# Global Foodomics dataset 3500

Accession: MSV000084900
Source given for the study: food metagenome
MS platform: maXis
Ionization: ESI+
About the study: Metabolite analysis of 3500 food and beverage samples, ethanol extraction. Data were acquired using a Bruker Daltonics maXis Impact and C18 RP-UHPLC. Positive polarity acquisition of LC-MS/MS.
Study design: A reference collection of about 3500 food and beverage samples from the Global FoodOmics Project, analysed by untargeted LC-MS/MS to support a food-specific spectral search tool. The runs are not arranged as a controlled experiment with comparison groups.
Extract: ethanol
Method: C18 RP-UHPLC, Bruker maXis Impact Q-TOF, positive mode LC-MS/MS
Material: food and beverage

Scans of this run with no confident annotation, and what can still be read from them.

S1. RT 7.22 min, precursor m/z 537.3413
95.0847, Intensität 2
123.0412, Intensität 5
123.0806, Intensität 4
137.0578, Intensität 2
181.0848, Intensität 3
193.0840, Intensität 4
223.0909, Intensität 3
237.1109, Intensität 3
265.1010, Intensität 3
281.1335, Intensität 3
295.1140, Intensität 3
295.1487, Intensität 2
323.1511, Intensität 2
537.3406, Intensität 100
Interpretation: Ion formula probably C28H50NaO8+. Another ion of the same compound would help confirm this.

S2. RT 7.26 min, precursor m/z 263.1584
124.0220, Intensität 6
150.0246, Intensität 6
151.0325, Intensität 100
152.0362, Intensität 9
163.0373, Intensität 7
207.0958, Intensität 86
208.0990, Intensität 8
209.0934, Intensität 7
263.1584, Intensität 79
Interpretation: Losses from the precursor: C4H8 to 207.0958. [M+H]+ of C15H22N2S; best candidate, uncertain: N,N-dibutyl-1,3-benzothiazol-2-amine, CCCCN(CCCC)c1nc2ccccc2s1. (p = 0.52).
Ranked candidates for C15H22N2S [M+H]+: 0.52 N,N-dibutyl-1,3-benzothiazol-2-amine, CCCCN(CCCC)c1nc2ccccc2s1 | 0.04 N,N-bis(2-methylpropyl)-1,3-benzothiazol-2-amine, CC(C)CN(CC(C)C)c1nc2ccccc2s1 | 0.44 other

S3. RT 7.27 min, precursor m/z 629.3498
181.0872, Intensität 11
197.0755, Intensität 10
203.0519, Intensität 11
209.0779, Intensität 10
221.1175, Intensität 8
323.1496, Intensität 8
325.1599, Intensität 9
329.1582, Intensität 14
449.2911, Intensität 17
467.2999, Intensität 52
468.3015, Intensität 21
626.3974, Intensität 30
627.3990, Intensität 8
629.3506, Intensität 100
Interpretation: Ion formula probably C30H54NaO12+. A better scan would help confirm this. (p = 0.68).
Ranked candidates for C30H54O12 [M+Na]+: 0.05 CCCCCCCCC=CCCCCCCCC(=O)OCC1OC(CO)(OC2OC(CO)C(O)C(O)C2O)C(O)C1O | 0.05 CCCCCCCCC=CCCCCCCCC(=O)OCC1OC(OC2(CO)OC(CO)C(O)C2O)C(O)C(O)C1O | 0.04 CCCCCCCCC=CCCCCCCCC(=O)OCC1(OC2OC(CO)C(O)C(O)C2O)OC(CO)C(O)C1O | 0.03 CCCCCCCCC=CCCCCCCCC(=O)OCC1OC(OC2OC(CO)C(O)C(O)C2O)C(O)C(O)C1O | 0.83 other

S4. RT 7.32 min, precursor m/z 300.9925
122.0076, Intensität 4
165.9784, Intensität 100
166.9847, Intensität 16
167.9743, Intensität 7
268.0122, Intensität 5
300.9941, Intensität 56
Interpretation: Formula candidates: C10H6FN2O6S+ (score 0.65, explains 58%). The first would be C10H5FN2O6S as [M+H]+.

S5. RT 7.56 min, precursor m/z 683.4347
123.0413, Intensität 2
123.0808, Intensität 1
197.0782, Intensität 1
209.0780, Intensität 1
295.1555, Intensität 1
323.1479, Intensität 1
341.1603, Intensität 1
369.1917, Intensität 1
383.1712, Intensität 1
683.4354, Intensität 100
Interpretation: Ion formula probably C35H64NaO11+. Another ion of the same compound would help confirm this. (p = 0.73)

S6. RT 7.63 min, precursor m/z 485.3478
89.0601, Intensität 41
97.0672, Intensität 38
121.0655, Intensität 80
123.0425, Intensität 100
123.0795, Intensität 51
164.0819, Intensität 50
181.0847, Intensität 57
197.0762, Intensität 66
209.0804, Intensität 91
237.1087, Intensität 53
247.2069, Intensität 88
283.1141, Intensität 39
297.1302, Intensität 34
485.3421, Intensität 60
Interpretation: Small ions: 164.0819 C8H10N3O+, 121.0655 C8H9O+, 89.0601 C4H9O2+. Often a marker: 89.0601 (polyethylene glycol unit); isomers are possible.

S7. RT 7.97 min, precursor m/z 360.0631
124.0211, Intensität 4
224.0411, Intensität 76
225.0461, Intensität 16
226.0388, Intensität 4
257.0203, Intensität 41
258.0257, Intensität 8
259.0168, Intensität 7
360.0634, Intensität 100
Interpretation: Ion formula probably C20H14N3S2+. (p = 0.58)

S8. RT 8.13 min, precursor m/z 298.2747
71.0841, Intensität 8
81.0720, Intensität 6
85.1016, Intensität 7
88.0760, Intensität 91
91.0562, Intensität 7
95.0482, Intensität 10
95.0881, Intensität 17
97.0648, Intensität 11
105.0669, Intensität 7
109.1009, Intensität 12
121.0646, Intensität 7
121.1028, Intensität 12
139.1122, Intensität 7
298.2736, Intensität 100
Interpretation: Likely formula C18H35NO2 ([M+H]+, ion C18H36NO2+). (p = 0.80)

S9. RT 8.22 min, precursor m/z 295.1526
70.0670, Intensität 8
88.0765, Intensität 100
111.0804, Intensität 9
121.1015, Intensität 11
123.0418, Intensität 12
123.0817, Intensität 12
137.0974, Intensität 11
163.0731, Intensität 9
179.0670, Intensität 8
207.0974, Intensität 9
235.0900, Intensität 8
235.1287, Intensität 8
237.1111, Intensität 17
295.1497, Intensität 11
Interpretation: Small ions: 121.1015 C9H13+, 111.0804 C7H11O+, 88.0765 C4H10NO+.

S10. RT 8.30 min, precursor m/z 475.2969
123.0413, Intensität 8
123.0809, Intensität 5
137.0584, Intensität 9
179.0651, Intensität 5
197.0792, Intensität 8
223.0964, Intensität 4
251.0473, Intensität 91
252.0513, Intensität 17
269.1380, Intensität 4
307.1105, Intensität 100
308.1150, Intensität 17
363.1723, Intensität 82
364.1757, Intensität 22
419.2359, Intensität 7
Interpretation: Likely formula C28H43O4P ([M+H]+, ion C28H44O4P+). (p = 0.87).
Ranked candidates for C28H43O4P [M+H]+: 0.30 bis(2,4-ditert-butylphenyl) hydrogen phosphate, CC(C)(C)c1ccc(OP(=O)(O)Oc2ccc(C(C)(C)C)cc2C(C)(C)C)c(C(C)(C)C)c1 | 0.07 bis(2,6-ditert-butylphenyl) hydrogen phosphate, CC(C)(C)c1cccc(C(C)(C)C)c1OP(=O)(O)Oc1c(C(C)(C)C)cccc1C(C)(C)C | 0.04 CC(C)(C)CC(C)(C)c1ccc(OP(=O)(O)Oc2ccc(C(C)(C)CC(C)(C)C)cc2)cc1 | 0.03 bis(3,5-ditert-butylphenyl) hydrogen phosphate, CC(C)(C)c1cc(OP(=O)(O)Oc2cc(C(C)(C)C)cc(C(C)(C)C)c2)cc(C(C)(C)C)c1 | 0.56 other

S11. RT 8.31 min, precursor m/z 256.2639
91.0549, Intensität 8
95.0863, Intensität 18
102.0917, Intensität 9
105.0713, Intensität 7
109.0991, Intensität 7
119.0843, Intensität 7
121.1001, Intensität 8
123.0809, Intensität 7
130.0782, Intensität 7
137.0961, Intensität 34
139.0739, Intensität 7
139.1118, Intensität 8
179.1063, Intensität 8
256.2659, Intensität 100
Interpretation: Small ions: 102.0917 C5H12NO+. Formula candidates: C16H34NO+ (score 0.64, explains 51%). The first would be C16H33NO as [M+H]+.

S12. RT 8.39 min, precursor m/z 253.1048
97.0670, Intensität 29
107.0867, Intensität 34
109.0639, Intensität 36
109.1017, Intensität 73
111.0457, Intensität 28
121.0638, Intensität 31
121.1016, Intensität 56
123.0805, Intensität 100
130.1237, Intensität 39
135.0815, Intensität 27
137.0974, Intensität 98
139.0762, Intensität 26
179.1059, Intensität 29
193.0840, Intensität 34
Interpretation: Losses from the precursor: C2H4O2 to 193.0840, C5H8O4 to 121.0638. Ion formula probably C11H18NaO5+. This spectrum alone may not be enough to confirm it. (p = 0.60)

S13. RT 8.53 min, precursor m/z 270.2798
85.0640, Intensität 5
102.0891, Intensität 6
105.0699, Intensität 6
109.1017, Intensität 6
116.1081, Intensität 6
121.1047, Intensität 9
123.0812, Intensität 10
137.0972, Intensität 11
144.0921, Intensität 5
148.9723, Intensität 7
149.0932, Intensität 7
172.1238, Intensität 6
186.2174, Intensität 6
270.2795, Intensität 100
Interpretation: Ion formula C17H36NO+; adduct and structure open. A better scan would help confirm this.

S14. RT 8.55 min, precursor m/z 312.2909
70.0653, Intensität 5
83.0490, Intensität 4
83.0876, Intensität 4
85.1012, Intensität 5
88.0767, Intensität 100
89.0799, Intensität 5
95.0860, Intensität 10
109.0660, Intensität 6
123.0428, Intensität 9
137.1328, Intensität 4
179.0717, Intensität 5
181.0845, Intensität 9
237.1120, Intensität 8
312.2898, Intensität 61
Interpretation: Likely formula C19H37NO2 ([M+H]+, ion C19H38NO2+). A better scan would help confirm this. (p = 0.81)

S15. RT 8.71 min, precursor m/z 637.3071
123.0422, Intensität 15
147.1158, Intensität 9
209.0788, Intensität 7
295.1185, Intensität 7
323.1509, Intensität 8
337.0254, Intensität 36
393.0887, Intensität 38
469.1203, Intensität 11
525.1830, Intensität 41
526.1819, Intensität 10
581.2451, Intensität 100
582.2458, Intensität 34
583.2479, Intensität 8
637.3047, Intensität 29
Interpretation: Losses from the precursor: C4H8 to 581.2451. Ion formula probably C33H51O8P2+. (p = 0.58).
Ranked candidates for C33H50O8P2 [M+H]+: 0.47 CC(C)(C)c1ccc(OP2(=O)OCC3(CO2)COP(=O)(Oc2ccc(C(C)(C)C)cc2C(C)(C)C)OC3)c(C(C)(C)C)c1 | 0.53 other
